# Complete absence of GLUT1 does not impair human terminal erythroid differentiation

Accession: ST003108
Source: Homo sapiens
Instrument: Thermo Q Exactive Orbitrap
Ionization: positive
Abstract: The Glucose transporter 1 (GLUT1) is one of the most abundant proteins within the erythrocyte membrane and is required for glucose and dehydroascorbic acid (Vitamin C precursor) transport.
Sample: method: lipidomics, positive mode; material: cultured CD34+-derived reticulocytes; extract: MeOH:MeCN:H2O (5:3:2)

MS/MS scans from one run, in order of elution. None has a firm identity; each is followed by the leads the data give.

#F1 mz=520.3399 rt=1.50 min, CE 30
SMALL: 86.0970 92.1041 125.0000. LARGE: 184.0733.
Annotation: Likely the lipid LPC 18:2 (C26H50NO7P, [M+H]+). Confidence 0.83.
Peak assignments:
  86.0970 C5H12N+
  184.0733 C5H15NO4P+

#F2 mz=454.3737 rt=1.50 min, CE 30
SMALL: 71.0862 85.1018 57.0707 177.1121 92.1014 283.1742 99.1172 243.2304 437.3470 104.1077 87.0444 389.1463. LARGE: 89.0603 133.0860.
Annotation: [M+NH4]+ of C23H48O7; a weak lead is CCCCCCCCCCCOCCOCCOCCOCCOCCOCCO or something close to it. Likely class: Organooxygen compounds. Confidence 0.66.
Peak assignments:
  57.0707 C4H9+
  71.0862 C5H11+
  85.1018 C6H13+
  87.0444 C4H7O2+
  89.0603 C4H9O2+
  99.1172 C7H15+
  133.0860 C6H13O3+
  177.1121 C8H17O4+
  437.3470 C23H49O7+ (NH3 lost)
Structure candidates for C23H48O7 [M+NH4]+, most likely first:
  CCCCCCCCCCCOCCOCCOCCOCCOCCOCCO, p=0.66
  none of these, p=0.34

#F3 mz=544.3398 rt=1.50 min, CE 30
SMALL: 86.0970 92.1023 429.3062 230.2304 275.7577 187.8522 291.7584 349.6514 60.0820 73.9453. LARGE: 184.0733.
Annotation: Likely the lipid LPC 20:4 (C28H50NO7P, [M+H]+). Confidence 0.74.
Peak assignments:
  86.0970 C5H12N+
  184.0733 C5H15NO4P+

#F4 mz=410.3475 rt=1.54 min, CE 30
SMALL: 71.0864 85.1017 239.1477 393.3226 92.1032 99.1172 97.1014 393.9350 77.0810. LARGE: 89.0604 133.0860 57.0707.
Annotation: [M+NH4]+ of C21H44O6; a weak lead is 2-[2-[2-[2-(2-undecoxyethoxy)ethoxy]ethoxy]ethoxy]ethanol, CCCCCCCCCCCOCCOCCOCCOCCOCCO or something close to it. Likely class: Organooxygen compounds. Confidence 0.57.
Peak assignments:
  57.0707 C4H9+
  71.0864 C5H11+
  85.1017 C6H13+
  97.1014 C7H13+
  99.1172 C7H15+
  393.3226 C21H45O6+ (NH3 lost)
Structure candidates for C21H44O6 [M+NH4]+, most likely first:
  2-[2-[2-[2-(2-undecoxyethoxy)ethoxy]ethoxy]ethoxy]ethanol, CCCCCCCCCCCOCCOCCOCCOCCOCCO, p=0.57
  CC(C)CCCCCCCCOCCOCCOCCOCCOCCO, p=0.06
  CCCCCCCC(C)CCOCCOCCOCCOCCOCCO, p=0.05
  CCC(C)CCCCCCCOCCOCCOCCOCCOCCO, p=0.05
  none of these, p=0.27

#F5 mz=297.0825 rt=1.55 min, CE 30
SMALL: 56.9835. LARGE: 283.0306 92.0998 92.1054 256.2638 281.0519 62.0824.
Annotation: Reads as metal adduct ion. A better scan would help confirm this. Confidence 0.75.

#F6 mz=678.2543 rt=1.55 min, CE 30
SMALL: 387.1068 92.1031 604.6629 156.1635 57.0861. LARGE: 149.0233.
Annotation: C36H40NO12+; most likely C36H36O12 as [M+NH4]+. No structure assigned. Confidence 0.75.
Peak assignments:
  149.0233 C8H5O3+
  387.1068 C20H19O8+
Structure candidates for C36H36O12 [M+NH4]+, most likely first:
  O=C1OCCCCOC(=O)c2ccc(cc2)C(=O)OCCCCOC(=O)c2ccc(cc2)C(=O)OCCCCOC(=O)c2ccc1cc2, p=0.49
  none of these, p=0.51

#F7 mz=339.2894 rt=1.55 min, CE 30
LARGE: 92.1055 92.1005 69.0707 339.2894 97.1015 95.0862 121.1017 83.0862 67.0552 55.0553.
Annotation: The ion is C21H39O3+. Confidence 1.00.
Peak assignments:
  55.0553 C4H7+
  67.0552 C5H7+
  69.0707 C5H9+
  83.0862 C6H11+
  95.0862 C7H11+
  97.1015 C7H13+
  121.1017 C9H13+
  339.2894 C21H39O3+ precursor

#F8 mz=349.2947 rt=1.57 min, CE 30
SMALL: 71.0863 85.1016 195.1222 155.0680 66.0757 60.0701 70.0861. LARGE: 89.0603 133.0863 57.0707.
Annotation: [M+H]+ of C19H40O5; probably 2-[2-[2-(2-undecoxyethoxy)ethoxy]ethoxy]ethanol, CCCCCCCCCCCOCCOCCOCCOCCO or a near isomer. Likely class: Organooxygen compounds. Confidence 0.70.
Peak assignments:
  57.0707 C4H9+
  71.0863 C5H11+
  85.1016 C6H13+
Structure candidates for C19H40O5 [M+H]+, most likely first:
  2-[2-[2-(2-undecoxyethoxy)ethoxy]ethoxy]ethanol, CCCCCCCCCCCOCCOCCOCCOCCO, p=0.70
  none of these, p=0.30

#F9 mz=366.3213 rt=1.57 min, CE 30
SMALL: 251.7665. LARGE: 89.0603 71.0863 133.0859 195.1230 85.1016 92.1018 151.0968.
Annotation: [M+NH4]+ of C19H40O5; a weak lead is 2-[2-[2-(2-undecoxyethoxy)ethoxy]ethoxy]ethanol, CCCCCCCCCCCOCCOCCOCCOCCO or something close to it. Likely class: Organooxygen compounds. Confidence 0.64.
Peak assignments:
  71.0863 C5H11+
  85.1016 C6H13+
  151.0968 C6H15O4+
  195.1230 C8H19O5+
Structure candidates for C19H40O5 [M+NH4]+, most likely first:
  2-[2-[2-(2-undecoxyethoxy)ethoxy]ethoxy]ethanol, CCCCCCCCCCCOCCOCCOCCOCCO, p=0.64
  none of these, p=0.36

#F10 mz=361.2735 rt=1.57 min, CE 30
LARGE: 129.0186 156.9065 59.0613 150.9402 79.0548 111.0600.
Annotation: The ion is C23H37O3+. A better scan would help confirm this. Much of the strong signal is not assigned to this ion.

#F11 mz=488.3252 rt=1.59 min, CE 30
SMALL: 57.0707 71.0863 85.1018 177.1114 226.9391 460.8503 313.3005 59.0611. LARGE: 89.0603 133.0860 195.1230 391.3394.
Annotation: [M+NH4]+ of C22H46O8S; a weak lead is CCCCCCCCCCCCCCOCCOCCOCCOCCOS(=O)(=O)O or something close to it. Likely class: Organic sulfuric acids and derivatives. Confidence 0.63.
Peak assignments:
  57.0707 C4H9+
  71.0863 C5H11+
  85.1018 C6H13+
  89.0603 C4H9O2+
  133.0860 C6H13O3+
  195.1230 C8H19O5+
Structure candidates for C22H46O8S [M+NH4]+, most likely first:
  CCCCCCCCCCCCCCOCCOCCOCCOCCOS(=O)(=O)O, p=0.63
  none of these, p=0.37

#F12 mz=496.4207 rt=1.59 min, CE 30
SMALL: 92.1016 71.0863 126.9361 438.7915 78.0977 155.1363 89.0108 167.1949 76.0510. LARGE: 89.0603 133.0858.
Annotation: [M+NH4]+ of C26H54O7; a weak lead is 3,6,9,12,15,18-Hexaoxadotriacontan-1-ol, CCCCCCCCCCCCCCOCCOCCOCCOCCOCCOCCO or something close to it. Likely class: Organooxygen compounds. A better scan would help confirm this. Confidence 0.53.
Peak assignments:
  71.0863 C5H11+
Structure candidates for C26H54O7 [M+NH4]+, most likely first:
  3,6,9,12,15,18-Hexaoxadotriacontan-1-ol, CCCCCCCCCCCCCCOCCOCCOCCOCCOCCOCCO, p=0.53
  none of these, p=0.47

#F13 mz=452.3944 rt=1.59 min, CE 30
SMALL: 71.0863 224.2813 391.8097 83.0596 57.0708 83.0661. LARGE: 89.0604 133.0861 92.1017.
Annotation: Tentative composition C24H54NO6+. Confidence 0.63.
Peak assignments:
  57.0708 C4H9+
  71.0863 C5H11+
Structure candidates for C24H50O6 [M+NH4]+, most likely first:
  CCCCCCCCCCCCCCOCCOCCOCCOCCOCCO, p=0.20
  none of these, p=0.80

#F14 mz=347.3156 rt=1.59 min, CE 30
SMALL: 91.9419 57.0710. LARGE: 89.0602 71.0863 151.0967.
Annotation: [M+H]+ of C20H42O4; probably 2-[2-(2-tetradecoxyethoxy)ethoxy]ethanol, CCCCCCCCCCCCCCOCCOCCOCCO or a near isomer. Likely class: Organooxygen compounds. Confidence 0.72.
Peak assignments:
  57.0710 C4H9+
  71.0863 C5H11+
  151.0967 C6H15O4+
Structure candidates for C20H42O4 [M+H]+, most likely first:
  2-[2-(2-tetradecoxyethoxy)ethoxy]ethanol, CCCCCCCCCCCCCCOCCOCCOCCO, p=0.72
  none of these, p=0.28

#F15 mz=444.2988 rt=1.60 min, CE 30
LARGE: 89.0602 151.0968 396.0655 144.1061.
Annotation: Tentative composition C20H46NO7S+. Confidence 0.54.
Peak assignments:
  89.0602 C4H9O2+
  151.0968 C6H15O4+
Structure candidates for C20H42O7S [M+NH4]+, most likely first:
  2-[2-(2-tetradecoxyethoxy)ethoxy]ethyl hydrogen sulfate, CCCCCCCCCCCCCCOCCOCCOCCOS(=O)(=O)O, p=0.48
  none of these, p=0.52
